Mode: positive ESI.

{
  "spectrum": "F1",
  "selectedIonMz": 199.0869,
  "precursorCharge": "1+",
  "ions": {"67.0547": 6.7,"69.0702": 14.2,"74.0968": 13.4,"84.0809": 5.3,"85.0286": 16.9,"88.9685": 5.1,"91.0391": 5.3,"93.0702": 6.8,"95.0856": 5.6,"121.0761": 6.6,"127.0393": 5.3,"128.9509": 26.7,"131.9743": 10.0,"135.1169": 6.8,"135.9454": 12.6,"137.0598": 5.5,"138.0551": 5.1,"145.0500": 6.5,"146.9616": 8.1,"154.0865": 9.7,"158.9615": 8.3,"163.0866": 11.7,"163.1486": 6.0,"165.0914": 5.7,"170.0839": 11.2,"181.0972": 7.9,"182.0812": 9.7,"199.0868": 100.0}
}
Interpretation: By mass alone: 135.1169 C10H15+, 121.0761 C7H9N2+, 95.0856 C7H11+, 93.0702 C7H9+, 69.0702 C5H9+, 67.0547 C5H7+. Elutes at 1.1 min.

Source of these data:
Instrument: Q Exactive
Study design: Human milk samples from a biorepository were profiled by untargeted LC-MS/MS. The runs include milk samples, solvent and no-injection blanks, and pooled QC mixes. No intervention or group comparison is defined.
Method: no injection blank
Run type: blank
Keywords: Human milk, Breastmilk
Repository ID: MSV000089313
